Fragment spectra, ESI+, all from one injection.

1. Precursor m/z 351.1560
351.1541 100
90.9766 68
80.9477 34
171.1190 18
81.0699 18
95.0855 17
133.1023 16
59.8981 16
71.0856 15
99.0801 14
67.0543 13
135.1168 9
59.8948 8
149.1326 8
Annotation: By mass alone: 149.1326 C11H17+, 135.1168 C10H15+, 95.0855 C7H11+, 81.0699 C6H9+, 71.0856 C5H11+, 67.0543 C5H7+. No formula scored well. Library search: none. Observed at 331 s.

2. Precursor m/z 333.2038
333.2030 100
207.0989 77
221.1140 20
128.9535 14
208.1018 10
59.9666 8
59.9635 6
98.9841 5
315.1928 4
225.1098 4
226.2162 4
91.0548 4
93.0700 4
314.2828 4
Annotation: Ion formula probably C18H30NaO4+. Observed at 339 s.
Annotated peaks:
- 91.0548 C7H7+
- 93.0700 C7H9+
- 207.0989 C10H16NaO3+
- 221.1140 C11H18NaO3+
- 225.1098 C10H18NaO4+
- 315.1928 C18H28NaO3+ (H2O lost)
- 333.2030 precursor

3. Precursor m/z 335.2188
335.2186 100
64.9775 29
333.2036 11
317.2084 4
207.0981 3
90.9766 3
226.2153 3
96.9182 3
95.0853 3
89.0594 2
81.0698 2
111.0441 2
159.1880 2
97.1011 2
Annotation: Likely formula C18H32O4 ([M+Na]+, ion C18H32NaO4+). Observed at 337 s.

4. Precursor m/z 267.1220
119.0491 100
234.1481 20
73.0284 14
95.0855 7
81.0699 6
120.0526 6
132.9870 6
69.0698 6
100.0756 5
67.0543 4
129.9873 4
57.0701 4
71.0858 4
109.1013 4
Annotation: Ion formula probably C14H19O5+. Observed at 366 s.
Annotated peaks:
- 57.0701 C4H9+
- 67.0543 C5H7+
- 69.0698 C5H9+
- 73.0284 C3H5O2+
- 81.0699 C6H9+
- 95.0855 C7H11+
- 119.0491 C8H7O+

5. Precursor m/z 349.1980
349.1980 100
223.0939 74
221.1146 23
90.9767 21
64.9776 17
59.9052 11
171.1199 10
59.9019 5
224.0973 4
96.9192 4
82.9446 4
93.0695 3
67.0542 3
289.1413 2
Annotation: Ion formula probably C18H30NaO5+. Observed at 326 s.
Annotated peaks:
- 221.1146 C11H18NaO3+
- 223.0939 C10H16NaO4+
- 349.1980 precursor

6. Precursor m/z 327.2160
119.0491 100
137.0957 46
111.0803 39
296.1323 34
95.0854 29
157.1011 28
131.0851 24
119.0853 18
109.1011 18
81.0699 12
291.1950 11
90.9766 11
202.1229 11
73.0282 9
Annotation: Ion formula probably C18H31O5+. Observed at 328 s.
Annotated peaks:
- 73.0282 C3H5O2+
- 81.0699 C6H9+
- 95.0854 C7H11+
- 109.1011 C8H13+
- 111.0803 C7H11O+
- 119.0491 C8H7O+
- 119.0853 C9H11+
- 131.0851 C10H11+
- 137.0957 C9H13O+
- 157.1011 C12H13+
- 291.1950 C18H27O3+ (2 H2O lost)

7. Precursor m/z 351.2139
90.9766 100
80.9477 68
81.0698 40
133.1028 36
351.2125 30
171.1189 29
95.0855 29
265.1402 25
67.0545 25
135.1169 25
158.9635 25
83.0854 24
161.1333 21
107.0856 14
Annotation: Ion formula probably C18H32NaO5+. The call may need more than this one scan. Observed at 339 s.
Annotated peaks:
- 67.0545 C5H7+
- 81.0698 C6H9+
- 83.0854 C6H11+
- 95.0855 C7H11+
- 107.0856 C8H11+
- 135.1169 C10H15+
- 161.1333 C12H17+
- 265.1402 C13H22NaO4+ (C5H10O lost)
- 351.2125 precursor

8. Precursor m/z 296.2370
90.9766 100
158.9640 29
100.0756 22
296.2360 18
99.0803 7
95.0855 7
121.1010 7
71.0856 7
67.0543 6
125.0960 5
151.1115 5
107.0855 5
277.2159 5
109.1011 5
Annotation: By mass alone: 121.1010 C9H13+, 107.0855 C8H11+, 95.0855 C7H11+, 71.0856 C5H11+, 67.0543 C5H7+. No formula scored well. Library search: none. Observed at 339 s.

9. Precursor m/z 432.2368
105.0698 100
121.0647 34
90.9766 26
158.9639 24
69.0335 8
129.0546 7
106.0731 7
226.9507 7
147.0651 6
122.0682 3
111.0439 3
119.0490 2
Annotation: Likely formula C24H30O6 ([M+NH4]+, ion C24H34NO6+). Observed at 323 s.
Annotated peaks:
- 69.0335 C4H5O+
- 105.0698 C8H9+
- 121.0647 C8H9O+
- 129.0546 C6H9O3+
- 147.0651 C6H11O4+
Chance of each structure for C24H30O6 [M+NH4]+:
- 0.09 Cc1ccc(C2OC3COC(c4ccc(C(C)C)cc4)OC3C(C(O)CO)O2)cc1 (in silico)
- 0.03 Cc1ccc(C2OCC3OC(c4ccc(C(C)C)cc4)OC(C(O)CO)C3O2)cc1 (in silico)
- 0.88 not listed

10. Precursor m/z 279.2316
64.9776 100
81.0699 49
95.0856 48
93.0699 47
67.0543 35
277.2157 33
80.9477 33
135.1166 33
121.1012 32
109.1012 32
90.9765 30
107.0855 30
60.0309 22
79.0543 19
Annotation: Composition C18H31O2+; not identified further. Observed at 358 s.
Annotated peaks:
- 67.0543 C5H7+
- 79.0543 C6H7+
- 81.0699 C6H9+
- 93.0699 C7H9+
- 95.0856 C7H11+
- 107.0855 C8H11+
- 109.1012 C8H13+
- 121.1012 C9H13+
- 135.1166 C10H15+

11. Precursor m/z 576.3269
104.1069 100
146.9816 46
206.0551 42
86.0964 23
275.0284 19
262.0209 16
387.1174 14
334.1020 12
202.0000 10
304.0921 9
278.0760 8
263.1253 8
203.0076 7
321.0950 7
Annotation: A weak lead: LPC 18:1;O2, C26H52NO9P, [M+Na]+. Observed at 342 s.
Annotated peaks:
- 86.0964 C5H12N+
- 104.1069 C5H14NO+
- 146.9816 C2H5NaO4P+
- 203.0076 C5H9NaO5P+
- 206.0551 C5H14NNaO4P+
- 275.0284 C8H13NaO7P+
- 278.0760 C8H18NNaO6P+
- 304.0921 C10H20NNaO6P+
- 334.1020 C11H22NNaO7P+

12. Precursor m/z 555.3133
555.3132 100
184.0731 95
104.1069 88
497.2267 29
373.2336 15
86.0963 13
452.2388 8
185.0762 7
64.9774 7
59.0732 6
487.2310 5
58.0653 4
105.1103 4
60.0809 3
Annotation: By mass alone: 104.1069 C5H14NO+, 86.0963 C5H12N+. Possible markers: 104.1069 (choline). No formula scored well. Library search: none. Observed at 334 s.

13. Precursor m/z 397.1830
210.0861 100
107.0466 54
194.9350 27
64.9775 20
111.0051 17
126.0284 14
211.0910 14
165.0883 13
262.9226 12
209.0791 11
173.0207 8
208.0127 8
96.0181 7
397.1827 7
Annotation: Ion formula probably C18H30NaO8+. Observed at 353 s.
Annotated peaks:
- 107.0466 C5H8NaO+
- 111.0051 C3H4NaO3+
- 165.0883 C8H14NaO2+
- 209.0791 C9H14NaO4+
- 397.1827 precursor

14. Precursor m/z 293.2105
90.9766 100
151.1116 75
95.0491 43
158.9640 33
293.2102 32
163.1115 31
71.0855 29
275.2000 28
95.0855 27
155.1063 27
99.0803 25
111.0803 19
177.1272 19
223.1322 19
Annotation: Composition C18H29O3+; not identified further. This ion alone may not settle the call. Observed at 334 s.
Annotated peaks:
- 71.0855 C5H11+
- 95.0491 C6H7O+
- 95.0855 C7H11+
- 99.0803 C6H11O+
- 111.0803 C7H11O+
- 151.1116 C10H15O+
- 155.1063 C9H15O2+
- 163.1115 C11H15O+
- 177.1272 C12H17O+
- 223.1322 C13H19O3+ (C5H10 lost)
- 275.2000 C18H27O2+ (H2O lost)
- 293.2102 precursor

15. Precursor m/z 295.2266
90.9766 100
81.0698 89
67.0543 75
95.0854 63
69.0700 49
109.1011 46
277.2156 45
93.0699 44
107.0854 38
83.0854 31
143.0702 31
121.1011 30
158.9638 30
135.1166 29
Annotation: Likely formula C18H30O3 ([M+H]+, ion C18H31O3+). Observed at 347 s.
Annotated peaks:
- 67.0543 C5H7+
- 69.0700 C5H9+
- 81.0698 C6H9+
- 83.0854 C6H11+
- 93.0699 C7H9+
- 95.0854 C7H11+
- 107.0854 C8H11+
- 109.1011 C8H13+
- 121.1011 C9H13+
- 135.1166 C10H15+
- 143.0702 C7H11O3+
- 277.2156 C18H29O2+ (H2O lost)

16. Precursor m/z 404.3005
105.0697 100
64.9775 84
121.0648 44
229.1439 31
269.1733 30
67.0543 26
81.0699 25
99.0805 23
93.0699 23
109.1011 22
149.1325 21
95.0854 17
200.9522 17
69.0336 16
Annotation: By mass alone: 149.1325 C11H17+, 121.0648 C8H9O+, 109.1011 C8H13+, 105.0697 C8H9+, 99.0805 C6H11O+, 95.0854 C7H11+, 93.0699 C7H9+, 81.0699 C6H9+, 69.0336 C4H5O+, 67.0543 C5H7+. No formula scored well. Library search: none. Observed at 337 s.

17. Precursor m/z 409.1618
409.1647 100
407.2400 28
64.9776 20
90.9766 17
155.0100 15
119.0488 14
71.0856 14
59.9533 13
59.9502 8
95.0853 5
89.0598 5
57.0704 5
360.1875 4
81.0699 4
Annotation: By mass alone: 95.0853 C7H11+, 89.0598 C4H9O2+, 81.0699 C6H9+, 71.0856 C5H11+, 57.0704 C4H9+. Possible markers: 89.0598 (polyethylene glycol unit). No formula scored well. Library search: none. Observed at 355 s.

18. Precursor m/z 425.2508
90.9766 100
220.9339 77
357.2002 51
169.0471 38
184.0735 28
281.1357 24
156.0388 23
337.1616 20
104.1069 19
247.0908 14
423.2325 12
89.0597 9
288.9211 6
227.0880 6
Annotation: Ion formula probably C21H38NaO7+. The call may need more than this one scan. Much of the strong signal is not assigned to this ion. Observed at 345 s.

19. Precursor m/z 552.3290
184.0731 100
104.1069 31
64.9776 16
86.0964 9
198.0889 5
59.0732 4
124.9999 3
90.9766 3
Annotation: A weak lead: LPC 18:2;O2, C26H50NO9P, [M+H]+. Observed at 336 s.
Annotated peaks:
- 86.0964 C5H12N+
- 104.1069 C5H14NO+
- 184.0731 C5H15NO4P+
- 198.0889 C6H17NO4P+

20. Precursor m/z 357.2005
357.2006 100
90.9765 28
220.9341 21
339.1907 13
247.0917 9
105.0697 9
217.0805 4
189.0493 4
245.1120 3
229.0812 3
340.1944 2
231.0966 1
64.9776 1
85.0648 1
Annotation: Neutral losses: H2O to 339.1907. By mass alone: 105.0697 C8H9+. No formula scored well. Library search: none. Observed at 347 s.

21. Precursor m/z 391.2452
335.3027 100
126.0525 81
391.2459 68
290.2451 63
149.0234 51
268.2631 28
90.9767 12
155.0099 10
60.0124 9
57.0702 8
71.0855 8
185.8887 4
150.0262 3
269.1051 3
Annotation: By mass alone: 71.0855 C5H11+, 57.0702 C4H9+. No formula scored well. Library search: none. Observed at 361 s.

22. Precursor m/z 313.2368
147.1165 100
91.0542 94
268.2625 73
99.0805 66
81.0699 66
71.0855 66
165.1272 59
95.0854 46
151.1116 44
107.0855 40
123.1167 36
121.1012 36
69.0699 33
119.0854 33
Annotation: Likely formula C18H32O4 ([M+H]+, ion C18H33O4+). Observed at 350 s.
Annotated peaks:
- 69.0699 C5H9+
- 71.0855 C5H11+
- 81.0699 C6H9+
- 91.0542 C7H7+
- 95.0854 C7H11+
- 99.0805 C6H11O+
- 107.0855 C8H11+
- 119.0854 C9H11+
- 121.1012 C9H13+
- 123.1167 C9H15+
- 147.1165 C11H15+
- 151.1116 C10H15O+
- 165.1272 C11H17O+

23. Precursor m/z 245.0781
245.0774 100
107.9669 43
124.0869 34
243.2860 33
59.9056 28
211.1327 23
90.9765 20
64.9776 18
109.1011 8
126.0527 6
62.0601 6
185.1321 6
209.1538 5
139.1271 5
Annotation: By mass alone: 109.1011 C8H13+, 62.0601 C2H8NO+. No formula scored well. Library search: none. Observed at 326 s.

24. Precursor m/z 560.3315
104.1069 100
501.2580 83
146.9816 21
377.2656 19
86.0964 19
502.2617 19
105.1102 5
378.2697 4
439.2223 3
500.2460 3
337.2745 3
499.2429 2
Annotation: Likely the lipid LPC 18:1;O (C26H52NO8P, [M+Na]+). Observed at 334 s.
Annotated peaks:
- 86.0964 C5H12N+
- 104.1069 C5H14NO+
- 146.9816 C2H5NaO4P+
- 377.2656 C21H38NaO4+
- 501.2580 C23H43NaO8P+ (C3H9N lost)

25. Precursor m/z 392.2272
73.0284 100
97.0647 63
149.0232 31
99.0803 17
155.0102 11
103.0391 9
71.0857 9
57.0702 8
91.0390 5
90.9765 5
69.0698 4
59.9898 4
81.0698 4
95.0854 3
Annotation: By mass alone: 103.0391 C4H7O3+, 99.0803 C6H11O+, 97.0647 C6H9O+, 91.0390 C3H7O3+, 73.0284 C3H5O2+, 71.0857 C5H11+, 57.0702 C4H9+. No formula scored well. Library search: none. Observed at 350 s.

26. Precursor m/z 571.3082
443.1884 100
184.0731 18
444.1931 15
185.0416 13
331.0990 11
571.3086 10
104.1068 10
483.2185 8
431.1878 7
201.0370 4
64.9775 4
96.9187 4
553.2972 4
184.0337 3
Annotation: By mass alone: 104.1068 C5H14NO+. No formula scored well. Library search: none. Observed at 348 s.

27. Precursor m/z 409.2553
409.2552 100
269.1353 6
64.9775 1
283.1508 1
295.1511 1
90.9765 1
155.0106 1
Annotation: Tentative formulas, best first: C21H38NaO6+ 0.09. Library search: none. Observed at 331 s.

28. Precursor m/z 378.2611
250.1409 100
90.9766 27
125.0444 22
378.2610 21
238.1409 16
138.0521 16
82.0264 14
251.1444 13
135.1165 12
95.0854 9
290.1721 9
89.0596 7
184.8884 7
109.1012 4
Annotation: Ion formula probably C20H37NNaO4+. Observed at 369 s.
Annotated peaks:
- 82.0264 C2H5NNaO+
- 95.0854 C7H11+
- 135.1165 C10H15+
- 138.0521 C5H9NNaO2+
- 238.1409 C11H21NNaO3+
- 250.1409 C12H21NNaO3+
- 290.1721 C15H25NNaO3+ (C5H12O lost)
- 378.2610 precursor

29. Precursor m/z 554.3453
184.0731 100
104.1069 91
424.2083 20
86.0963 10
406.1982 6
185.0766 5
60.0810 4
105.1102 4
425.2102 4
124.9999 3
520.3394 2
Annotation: A weak lead: PC 18:0;O, C26H52NO9P, [M+H]+. Observed at 347 s.
Annotated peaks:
- 60.0810 C3H10N+
- 86.0963 C5H12N+
- 104.1069 C5H14NO+
- 184.0731 C5H15NO4P+
- 424.2083 C18H35NO8P+

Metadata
Listed for the study as a whole: Aspergillus, Cladosporium
Mass spectrometer: Q Exactive Plus
Preparation in this study: Fungal cultures extracted with chloroform:methanol; LC-MS/MS on a Q Exactive Plus.
Study design: Untargeted LC-MS metabolomics of chloroform:methanol extracts of fungi (Aspergillus and Cladosporium) isolated from a cenote, including co-cultures, analysed by molecular networking. Only one run is available, so no comparison is supported.
Method: Q Exactive Plus
Extract: chloroform:methanol
Study: Molecular Networking of coculture Aspergillus spp. NCA257, NCA276 and Cladosporium sp. NCA273
MassIVE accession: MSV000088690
